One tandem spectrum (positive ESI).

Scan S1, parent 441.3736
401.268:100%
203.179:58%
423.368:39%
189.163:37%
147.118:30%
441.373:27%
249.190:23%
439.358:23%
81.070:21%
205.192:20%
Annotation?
Best ion formula, uncertain: C30H49O2+. A better scan would help confirm this. Observed at 370 s.

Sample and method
Source: Mus musculus
Acquired on: maXis
Health: autism spectrum disorder model
Project: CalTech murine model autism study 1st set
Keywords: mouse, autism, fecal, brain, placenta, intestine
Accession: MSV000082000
